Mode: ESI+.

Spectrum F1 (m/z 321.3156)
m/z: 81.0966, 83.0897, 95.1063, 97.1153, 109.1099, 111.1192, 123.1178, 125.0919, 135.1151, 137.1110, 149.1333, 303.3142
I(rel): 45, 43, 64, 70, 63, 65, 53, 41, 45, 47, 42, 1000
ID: Composition C22H41O+; not identified further. This scan alone may not settle the call. Some main peaks are unassigned, so the spectrum may be mixed. RT 826 s.

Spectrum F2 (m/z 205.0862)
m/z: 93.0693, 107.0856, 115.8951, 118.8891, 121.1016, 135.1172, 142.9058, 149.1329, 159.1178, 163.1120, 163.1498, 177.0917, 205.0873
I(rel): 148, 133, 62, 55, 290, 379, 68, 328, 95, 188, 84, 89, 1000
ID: Composition C12H13O3+; not identified further. This scan alone may not settle the call. RT 828 s.

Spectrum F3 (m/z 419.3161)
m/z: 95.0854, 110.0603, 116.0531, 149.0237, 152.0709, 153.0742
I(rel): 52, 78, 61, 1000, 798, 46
ion: C7H11+, -, -, C8H5O3+, -, -
ID: Ion formula probably C26H43O4+. Estimated probability 0.57. RT 830 s.

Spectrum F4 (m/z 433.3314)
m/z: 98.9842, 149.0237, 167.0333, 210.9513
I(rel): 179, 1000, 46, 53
ion: -, C8H5O3+, -, -
ID: Ion formula probably C27H45O4+. Estimated probability 0.58. RT 832 s.
Structure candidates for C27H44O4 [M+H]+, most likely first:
- 2-O-decyl 1-O-nonyl benzene-1,2-dicarboxylate, CCCCCCCCCCOC(=O)c1ccccc1C(=O)OCCCCCCCCC (0.16)
- not listed (0.84)

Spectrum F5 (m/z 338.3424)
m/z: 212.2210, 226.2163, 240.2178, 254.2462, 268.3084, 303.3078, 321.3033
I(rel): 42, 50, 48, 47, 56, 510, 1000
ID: Ion formula probably C22H44NO+. RT 834 s.

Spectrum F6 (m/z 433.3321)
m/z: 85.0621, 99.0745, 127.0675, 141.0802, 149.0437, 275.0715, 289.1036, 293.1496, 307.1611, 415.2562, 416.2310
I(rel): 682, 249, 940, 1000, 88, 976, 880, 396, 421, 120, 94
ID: Ion formula probably C27H45O4+. This scan alone may not settle the call. Some main peaks are unassigned, so the spectrum may be mixed. RT 844 s.

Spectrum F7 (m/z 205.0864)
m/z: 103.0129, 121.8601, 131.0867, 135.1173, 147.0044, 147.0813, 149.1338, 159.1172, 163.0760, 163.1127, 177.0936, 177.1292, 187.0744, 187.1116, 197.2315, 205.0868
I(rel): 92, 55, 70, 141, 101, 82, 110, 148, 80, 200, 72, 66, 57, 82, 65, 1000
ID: Composition C12H13O3+; not identified further. This scan alone may not settle the call. RT 844 s.

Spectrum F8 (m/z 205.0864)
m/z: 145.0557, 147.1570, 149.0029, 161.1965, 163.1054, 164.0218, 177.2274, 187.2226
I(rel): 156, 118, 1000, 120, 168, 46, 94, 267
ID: Composition C12H13O3+; not identified further. This scan alone may not settle the call. Some main peaks are unassigned, so the spectrum may be mixed. RT 845 s.

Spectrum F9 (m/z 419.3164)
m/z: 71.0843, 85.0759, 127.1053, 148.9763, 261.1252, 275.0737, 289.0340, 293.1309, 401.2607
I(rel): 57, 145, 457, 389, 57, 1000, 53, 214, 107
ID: Ion formula probably C26H43O4+. This scan alone may not settle the call. Some main peaks are unassigned, so the spectrum may be mixed. RT 847 s.

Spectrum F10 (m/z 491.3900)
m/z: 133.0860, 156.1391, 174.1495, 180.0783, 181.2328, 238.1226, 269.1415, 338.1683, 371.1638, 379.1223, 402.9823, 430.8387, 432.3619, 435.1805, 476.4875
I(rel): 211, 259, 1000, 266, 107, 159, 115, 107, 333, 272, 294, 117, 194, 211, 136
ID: Low-mass fragments fit 174.1495 C9H20NO2+, 156.1391 C9H18NO+, 133.0860 C6H13O3+. Commonly read as 133.0860 (polyethylene glycol unit), though other structures fit. Formula: undetermined. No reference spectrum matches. RT 850 s.

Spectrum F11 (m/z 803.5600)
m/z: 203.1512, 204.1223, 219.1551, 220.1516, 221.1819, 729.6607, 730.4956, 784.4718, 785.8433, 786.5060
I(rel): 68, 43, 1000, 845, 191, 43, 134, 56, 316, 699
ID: Ion formula probably C48H73N4O6+. The selected precursor is its M+2 isotope peak. RT 853 s.

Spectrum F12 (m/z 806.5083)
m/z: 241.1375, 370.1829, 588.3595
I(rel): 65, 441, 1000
ion: -, -, C39H49NaO3+•
ID: C48H69N3NaO6+; most likely C48H69N3O6 as [M+Na]+. No structure assigned. This scan alone may not settle the call. Estimated probability 0.75. RT 854 s.
Structure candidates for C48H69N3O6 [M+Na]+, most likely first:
- Irganox 3114, CC(C)(C)c1cc(Cn2c(=O)n(Cc3cc(C(C)(C)C)c(O)c(C(C)(C)C)c3)c(=O)n(Cc3cc(C(C)(C)C)c(O)c(C(C)(C)C)c3)c2=O)cc(C(C)(C)C)c1O (0.30)
- not listed (0.70)

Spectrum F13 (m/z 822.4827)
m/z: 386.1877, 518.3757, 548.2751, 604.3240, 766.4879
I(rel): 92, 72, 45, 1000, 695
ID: Ion formula probably C48H69KN3O6+. Another ion of the same compound would help confirm this. RT 855 s.

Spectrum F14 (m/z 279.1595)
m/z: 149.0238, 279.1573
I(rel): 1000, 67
ion: C8H5O3+ (C8H18O lost), precursor
ID: C16H23O4+; most likely C16H22O4 as [M+H]+. No structure assigned. Estimated probability 0.85. RT 859 s.
Structure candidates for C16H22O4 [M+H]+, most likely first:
- Dibutyl phthalate, CCCCOC(=O)c1ccccc1C(=O)OCCCC (0.34)
- Octyl hydrogen phthalate, CCCCCCCCOC(=O)c1ccccc1C(=O)O (0.07)
- Diisobutyl phthalate, CC(C)COC(=O)c1ccccc1C(=O)OCC(C)C (0.06)
- not listed (0.53)

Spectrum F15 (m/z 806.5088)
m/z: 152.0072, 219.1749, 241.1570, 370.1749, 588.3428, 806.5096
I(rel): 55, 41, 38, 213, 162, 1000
ion: C3H3N3NaO3+, C15H23O+, C15H22NaO+, C18H25N3NaO4+, -, precursor
ID: [M+Na]+ of C48H69N3O6; a weak lead is CC(C)Cc1cc(Cn2c(=O)n(Cc3cc(CC(C)C)c(O)c(C(C)(C)C)c3)c(=O)n(Cc3cc(CC(C)C)c(O)c(C(C)(C)C)c3)c2=O)cc(C(C)(C)C)c1O or something close to it. Class: Benzene and substituted derivatives. Estimated probability 0.51. RT 863 s.
Structure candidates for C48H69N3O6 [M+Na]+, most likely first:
- Irganox 3114, CC(C)(C)c1cc(Cn2c(=O)n(Cc3cc(C(C)(C)C)c(O)c(C(C)(C)C)c3)c(=O)n(Cc3cc(C(C)(C)C)c(O)c(C(C)(C)C)c3)c2=O)cc(C(C)(C)C)c1O (0.30)
- CC(C)Cc1cc(Cn2c(=O)n(Cc3cc(CC(C)C)c(O)c(C(C)(C)C)c3)c(=O)n(Cc3cc(CC(C)C)c(O)c(C(C)(C)C)c3)c2=O)cc(C(C)(C)C)c1O (0.03)
- not listed (0.67)

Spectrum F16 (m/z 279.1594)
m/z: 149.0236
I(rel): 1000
ion: C8H5O3+ (C8H18O lost)
ID: C16H23O4+; most likely C16H22O4 as [M+H]+. No structure assigned. Estimated probability 0.86. RT 868 s.
Structure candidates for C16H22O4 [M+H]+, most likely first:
- Dibutyl phthalate, CCCCOC(=O)c1ccccc1C(=O)OCCCC (0.34)
- Diisobutyl phthalate, CC(C)COC(=O)c1ccccc1C(=O)OCC(C)C (0.07)
- Octyl hydrogen phthalate, CCCCCCCCOC(=O)c1ccccc1C(=O)O (0.07)
- not listed (0.52)

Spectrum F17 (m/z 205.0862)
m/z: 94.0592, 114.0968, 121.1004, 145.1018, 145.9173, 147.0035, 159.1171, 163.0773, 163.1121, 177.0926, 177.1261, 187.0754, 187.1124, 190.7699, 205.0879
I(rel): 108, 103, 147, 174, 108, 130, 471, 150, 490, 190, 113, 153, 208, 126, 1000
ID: Ion formula probably C12H13O3+. This scan alone may not settle the call. RT 870 s.

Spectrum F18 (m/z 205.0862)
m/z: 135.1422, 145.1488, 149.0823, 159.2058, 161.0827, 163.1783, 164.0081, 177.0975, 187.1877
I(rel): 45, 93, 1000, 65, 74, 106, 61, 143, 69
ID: Ion formula probably C12H13O3+. This scan alone may not settle the call. Some main peaks are unassigned, so the spectrum may be mixed. RT 871 s.

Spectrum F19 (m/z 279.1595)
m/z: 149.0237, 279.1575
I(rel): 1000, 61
ion: C8H5O3+ (C8H18O lost), precursor
ID: [M+H]+ of C16H22O4; a weak lead is Dibutyl phthalate, CCCCOC(=O)c1ccccc1C(=O)OCCCC or something close to it. Estimated probability 0.52. RT 878 s.
Structure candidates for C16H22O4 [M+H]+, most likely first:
- Dibutyl phthalate, CCCCOC(=O)c1ccccc1C(=O)OCCCC (0.52)
- Diisobutyl phthalate, CC(C)COC(=O)c1ccccc1C(=O)OCC(C)C (0.05)
- Octyl hydrogen phthalate, CCCCCCCCOC(=O)c1ccccc1C(=O)O (0.05)
- not listed (0.38)

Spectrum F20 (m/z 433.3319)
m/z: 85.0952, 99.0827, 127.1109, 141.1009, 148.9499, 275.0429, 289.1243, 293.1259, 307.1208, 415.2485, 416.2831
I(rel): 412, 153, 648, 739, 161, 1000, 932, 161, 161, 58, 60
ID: Ion formula probably C27H45O4+. This scan alone may not settle the call. Some main peaks are unassigned, so the spectrum may be mixed. RT 879 s.

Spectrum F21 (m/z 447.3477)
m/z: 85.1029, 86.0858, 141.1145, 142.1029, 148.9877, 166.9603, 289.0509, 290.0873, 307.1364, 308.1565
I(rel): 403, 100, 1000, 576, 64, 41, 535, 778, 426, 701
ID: Ion formula probably C28H47O4+. This scan alone may not settle the call. Some main peaks are unassigned, so the spectrum may be mixed. RT 892 s.

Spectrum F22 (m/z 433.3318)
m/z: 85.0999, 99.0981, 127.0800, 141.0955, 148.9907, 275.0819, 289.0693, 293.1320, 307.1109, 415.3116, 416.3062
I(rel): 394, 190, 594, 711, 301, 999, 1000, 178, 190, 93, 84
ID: Ion formula probably C27H45O4+. This scan alone may not settle the call. Some main peaks are unassigned, so the spectrum may be mixed. RT 895 s.

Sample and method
Mass spectrometer: LTQ Velos ETD
Run type: pooled QC
Method: lipidomics LC-MS/MS positive mode
Data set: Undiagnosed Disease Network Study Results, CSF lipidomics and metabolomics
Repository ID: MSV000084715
